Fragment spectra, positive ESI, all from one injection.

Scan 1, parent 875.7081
571.6050 / 4
573.6605 / 4
575.5789 / 10
577.5391 / 5
578.5284 / 4
593.5168 / 22
595.5593 / 55
597.5439 / 100 C37H73O5+
599.5602 / 16 C37H75O5+
601.5771 / 3
619.5314 / 99 C39H71O5+
621.5273 / 21
623.5626 / 7 C39H75O5+
647.5804 / 3
857.9461 / 12
858.8819 / 6
Interpretation: C55H96NaO6+; most likely C55H96O6 as [M+Na]+. No structure assigned. This scan alone may not settle the call. Retention 26.8 min.

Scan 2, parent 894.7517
573.5382 / 4
595.5573 / 13
597.5482 / 29 C40H71NO2+•
599.5330 / 39
601.5209 / 15
623.5215 / 3
859.7552 / 8
877.7519 / 100 C57H99NO5+•
Interpretation: Tentative composition C57H100NO6+. Retention 26.4 min.

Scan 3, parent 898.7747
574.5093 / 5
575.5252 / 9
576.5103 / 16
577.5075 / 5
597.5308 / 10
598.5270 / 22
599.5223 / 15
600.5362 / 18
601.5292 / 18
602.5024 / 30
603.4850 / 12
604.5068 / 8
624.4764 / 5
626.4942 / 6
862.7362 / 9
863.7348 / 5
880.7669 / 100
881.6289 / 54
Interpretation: Tentative composition C57H102NO6+. What was isolated is the M+2 isotope of that ion. Retention 26.9 min.

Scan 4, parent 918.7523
285.2256 / 3
317.2200 / 8
337.2884 / 9 C25H37+
597.5383 / 75 C44H69+
599.5024 / 80 C39H67O4+
601.5042 / 5
619.5049 / 6
621.4980 / 33 C37H67NO6+•
623.5052 / 29 C41H67O4+
635.4772 / 3
637.4866 / 3
883.7143 / 9 C59H95O5+ (H2O + NH3 lost)
901.7299 / 100 C59H97O6+ (NH3 lost)
918.7500 / 5 C59H100NO6+ precursor
Interpretation: Composition C59H100NO6+; not identified further. This scan alone may not settle the call. Retention 26.1 min.

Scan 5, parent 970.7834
269.2367 / 3
311.2822 / 3
339.3446 / 18
623.6022 / 13
625.5712 / 100 C46H73+
627.6424 / 5 C44H83O+
647.5916 / 7
649.5677 / 69 C48H73+
651.5751 / 6
671.5547 / 13
697.5673 / 5
935.9422 / 4
953.8472 / 48
Interpretation: Tentative composition C63H104NO6+. Retention 26.7 min.

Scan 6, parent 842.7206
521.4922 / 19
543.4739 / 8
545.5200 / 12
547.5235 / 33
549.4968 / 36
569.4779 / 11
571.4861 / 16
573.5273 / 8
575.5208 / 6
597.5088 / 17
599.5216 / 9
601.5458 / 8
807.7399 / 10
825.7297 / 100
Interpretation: Tentative composition C53H96NO6+. Retention 26.3 min.

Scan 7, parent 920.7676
287.2563 / 3
337.3024 / 5
573.4818 / 5
597.6054 / 5
599.5460 / 89
601.5059 / 56 C38H67NO4+•
621.5139 / 16
623.5106 / 32 C37H69NO6+•
625.5164 / 9
649.5070 / 4
885.7497 / 9
903.7660 / 100 C59H101NO5+•
Interpretation: Tentative composition C59H102NO6+. Retention 26.6 min.

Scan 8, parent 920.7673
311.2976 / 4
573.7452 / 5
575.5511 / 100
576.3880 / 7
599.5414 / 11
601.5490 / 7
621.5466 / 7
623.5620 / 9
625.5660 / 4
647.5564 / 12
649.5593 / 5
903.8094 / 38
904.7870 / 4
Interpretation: Composition C59H102NO6+; not identified further. This scan alone may not settle the call. Retention 26.7 min.

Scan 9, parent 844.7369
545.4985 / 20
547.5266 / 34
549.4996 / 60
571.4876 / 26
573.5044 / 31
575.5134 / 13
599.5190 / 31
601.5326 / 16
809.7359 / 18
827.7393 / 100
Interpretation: Composition C53H98NO6+; not identified further. This scan alone may not settle the call. Retention 26.7 min.

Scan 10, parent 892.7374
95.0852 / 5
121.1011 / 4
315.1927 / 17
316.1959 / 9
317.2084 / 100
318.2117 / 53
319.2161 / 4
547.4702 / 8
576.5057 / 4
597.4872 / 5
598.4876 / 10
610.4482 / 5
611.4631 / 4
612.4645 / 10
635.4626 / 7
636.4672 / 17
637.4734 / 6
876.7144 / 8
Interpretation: Composition C57H98NO6+; not identified further. This scan alone may not settle the call. Retention 26.2 min.

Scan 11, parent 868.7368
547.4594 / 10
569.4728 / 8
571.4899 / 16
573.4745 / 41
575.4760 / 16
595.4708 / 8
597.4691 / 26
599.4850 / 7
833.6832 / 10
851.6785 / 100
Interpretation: Composition C55H98NO6+; not identified further. This scan alone may not settle the call. Some main peaks are unassigned, so the spectrum may be mixed. Retention 26.3 min.

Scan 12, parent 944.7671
269.2818 / 4
287.2639 / 3
311.3056 / 3
337.3277 / 15
597.5637 / 7
599.4874 / 88 C38H65NO4+•
600.4158 / 6
601.4799 / 4
621.5870 / 4
623.5082 / 100
624.4069 / 7
625.4568 / 10
645.5109 / 4
647.4927 / 24 C42H65NO4+•
649.4858 / 6
909.7114 / 7
927.7390 / 71 C61H99O6+ (NH3 lost)
928.6403 / 7
Interpretation: Composition C61H102NO6+; not identified further. Likely class: Glycerolipids. This scan alone may not settle the call. Retention 26.3 min.

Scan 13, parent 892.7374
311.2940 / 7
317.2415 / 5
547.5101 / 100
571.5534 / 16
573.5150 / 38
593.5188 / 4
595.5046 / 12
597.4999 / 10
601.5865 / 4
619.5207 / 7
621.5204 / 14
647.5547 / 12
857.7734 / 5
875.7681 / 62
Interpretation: Tentative composition C57H98NO6+. Retention 26.2 min.

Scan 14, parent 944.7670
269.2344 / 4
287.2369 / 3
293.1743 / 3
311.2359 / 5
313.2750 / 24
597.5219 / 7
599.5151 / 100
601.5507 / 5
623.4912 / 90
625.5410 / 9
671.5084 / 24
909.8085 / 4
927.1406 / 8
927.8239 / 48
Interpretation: Composition C61H102NO6+; not identified further. Retention 26.7 min.

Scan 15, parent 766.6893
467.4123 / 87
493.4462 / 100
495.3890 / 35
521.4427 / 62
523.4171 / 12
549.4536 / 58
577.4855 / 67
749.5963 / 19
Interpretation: Tentative composition C47H92NO6+. Retention 26.4 min.

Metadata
Source: Homo sapiens
Study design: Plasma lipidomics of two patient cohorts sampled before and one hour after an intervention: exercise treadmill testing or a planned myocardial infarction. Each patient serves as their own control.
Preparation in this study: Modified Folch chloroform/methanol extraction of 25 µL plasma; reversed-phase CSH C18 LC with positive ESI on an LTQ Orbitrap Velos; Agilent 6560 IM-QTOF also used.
Extract: modified Folch chloroform/methanol
Method: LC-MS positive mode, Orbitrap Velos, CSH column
Material: plasma
Project: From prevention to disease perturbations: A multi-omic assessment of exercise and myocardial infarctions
